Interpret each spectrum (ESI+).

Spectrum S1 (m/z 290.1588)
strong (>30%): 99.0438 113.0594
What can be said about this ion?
Best ion formula, uncertain: C13H24NO6+. Likely class: Carboxylic acids and derivatives. tR 210 s.
Peak assignments: 99.0438 = C5H7O2+; 113.0594 = C6H9O2+

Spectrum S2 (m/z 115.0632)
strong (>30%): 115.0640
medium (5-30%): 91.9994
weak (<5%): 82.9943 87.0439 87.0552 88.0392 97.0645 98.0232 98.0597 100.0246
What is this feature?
Small ions: 88.0392 C3H6NO2+, 87.0439 C4H7O2+. tR 237 s.

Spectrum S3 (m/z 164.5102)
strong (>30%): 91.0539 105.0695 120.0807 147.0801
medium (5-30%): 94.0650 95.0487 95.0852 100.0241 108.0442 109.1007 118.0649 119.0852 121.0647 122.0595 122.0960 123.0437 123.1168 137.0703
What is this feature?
Not annotated. tR 238 s.

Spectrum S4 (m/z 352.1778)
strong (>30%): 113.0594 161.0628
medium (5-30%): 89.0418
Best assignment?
Ranked ion formulas (unconfirmed): C15H30NO6S+, score 0.72. If right, neutral C15H29NO6S, [M+H]+. If C15H30NO6S+: fragments: 161.0628 C7H13O2S+, 113.0594 C6H9O2+, 89.0418 C4H9S+. tR 264 s.

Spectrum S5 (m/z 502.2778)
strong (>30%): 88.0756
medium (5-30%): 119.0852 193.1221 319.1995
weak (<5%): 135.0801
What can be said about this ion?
The ion is C28H40NO7+. Likely class: Benzene and substituted derivatives. This scan alone may not settle the call. tR 271 s.
Peak assignments: 119.0852 = C9H11+; 135.0801 = C9H11O+; 193.1221 = C12H17O2+

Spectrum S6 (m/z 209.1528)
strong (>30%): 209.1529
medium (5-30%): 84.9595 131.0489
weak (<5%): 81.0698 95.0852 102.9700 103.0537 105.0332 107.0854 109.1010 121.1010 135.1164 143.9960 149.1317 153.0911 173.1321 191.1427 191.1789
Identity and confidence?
Ion C13H21O2+, likely [M+H]+ of C13H20O2; structure open. tR 277 s.
Peak assignments: 81.0698 = C6H9+; 95.0852 = C7H11+; 103.0537 = C8H7+; 105.0332 = C7H5O+; 107.0854 = C8H11+; 109.1010 = C8H13+; 121.1010 = C9H13+ (C4H8O2 lost); 135.1164 = C10H15+ (C3H6O2 lost); 149.1317 = C11H17+ (C2H4O2 lost); 153.0911 = C9H13O2+ (C4H8 lost); 173.1321 = C13H17+ (2 H2O lost); 191.1427 = C13H19O+ (H2O lost); 209.1529 = C13H21O2+ (precursor)

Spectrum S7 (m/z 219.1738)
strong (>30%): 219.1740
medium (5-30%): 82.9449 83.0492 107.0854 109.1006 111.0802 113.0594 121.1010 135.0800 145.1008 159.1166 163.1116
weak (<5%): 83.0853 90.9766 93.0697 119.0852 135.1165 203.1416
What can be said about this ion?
Ion C15H23O+, likely [M+H]+ of C15H22O; structure open. tR 343 s.
Peak assignments: 83.0492 = C5H7O+; 83.0853 = C6H11+; 93.0697 = C7H9+; 107.0854 = C8H11+; 109.1006 = C8H13+; 111.0802 = C7H11O+; 119.0852 = C9H11+; 121.1010 = C9H13+ (C6H10O lost); 135.0800 = C9H11O+ (C6H12 lost); 135.1165 = C10H15+ (C5H8O lost); 145.1008 = C11H13+ (C4H10O lost); 159.1166 = C12H15+ (C3H8O lost); 163.1116 = C11H15O+ (C4H8 lost); 203.1416 = C14H19O+ (CH4 lost); 219.1740 = C15H23O+ (precursor)

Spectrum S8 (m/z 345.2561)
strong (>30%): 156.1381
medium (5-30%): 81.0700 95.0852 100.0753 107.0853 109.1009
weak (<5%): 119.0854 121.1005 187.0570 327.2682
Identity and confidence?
Small ions: 156.1381 C9H18NO+, 109.1009 C8H13+, 107.0853 C8H11+, 95.0852 C7H11+, 81.0700 C6H9+. tR 376 s.

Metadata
Organism: Homo sapiens
MS platform: Q Exactive
Preparation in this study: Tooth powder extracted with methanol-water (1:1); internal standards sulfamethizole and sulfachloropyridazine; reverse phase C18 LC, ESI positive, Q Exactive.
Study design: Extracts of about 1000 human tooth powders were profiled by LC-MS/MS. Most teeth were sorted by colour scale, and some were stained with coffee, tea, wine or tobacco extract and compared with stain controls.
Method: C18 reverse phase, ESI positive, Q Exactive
Extract: methanol-water (1:1)
Clinical group: no disease reported
Material: tooth powder
Title: phase2 1000 teeth
Keywords: Teeth, Stains
